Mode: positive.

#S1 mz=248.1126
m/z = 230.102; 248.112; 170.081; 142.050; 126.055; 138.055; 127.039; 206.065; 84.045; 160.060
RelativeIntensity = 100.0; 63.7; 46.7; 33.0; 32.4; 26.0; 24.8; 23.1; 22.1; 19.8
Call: Likely formula C10H17NO6 ([M+H]+, ion C10H18NO6+). Retention time: 56 s.
Fragment ions: m/z 84.045 C4H6NO+; m/z 126.055 C6H8NO2+; m/z 127.039 C6H7O3+; m/z 138.055 C7H8NO2+; m/z 142.050 C6H8NO3+; m/z 160.060 C6H10NO4+; m/z 170.081 C8H12NO3+; m/z 206.065 C7H12NO6+; m/z 230.102 C10H16NO5+; m/z 248.112 precursor

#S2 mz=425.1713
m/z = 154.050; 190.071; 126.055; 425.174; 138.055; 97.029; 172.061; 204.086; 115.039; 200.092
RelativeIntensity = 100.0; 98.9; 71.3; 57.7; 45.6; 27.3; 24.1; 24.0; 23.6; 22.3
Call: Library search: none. Ranked ion formulas (unconfirmed): C23H25N2O6+, score 0.25. Fragments with one fitting formula: 154.050 C7H8NO3+, 138.055 C7H8NO2+, 126.055 C6H8NO2+, 115.039 C5H7O3+, 97.029 C5H5O2+. Retention time: 55 s.

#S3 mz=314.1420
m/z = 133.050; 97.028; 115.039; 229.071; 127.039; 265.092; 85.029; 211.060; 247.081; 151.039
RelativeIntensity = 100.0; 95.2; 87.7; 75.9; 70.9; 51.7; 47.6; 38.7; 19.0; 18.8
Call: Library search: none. Ranked ion formulas (unconfirmed): C15H24NO4S+, score 0.21. Fragments with one fitting formula: 133.050 C5H9O4+, 127.039 C6H7O3+, 115.039 C5H7O3+, 97.028 C5H5O2+, 85.029 C4H5O2+. Retention time: 61 s.

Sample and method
Source given for the study: environmental samples
Instrument: Q Exactive
Preparation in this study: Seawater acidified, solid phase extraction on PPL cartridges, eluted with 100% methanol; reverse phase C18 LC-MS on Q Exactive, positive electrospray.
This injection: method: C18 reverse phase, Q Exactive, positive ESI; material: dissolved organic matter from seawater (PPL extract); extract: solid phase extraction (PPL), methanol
Dataset: Lab ETNP 2017 and 2018
Tags: DOM, marine metabolomes
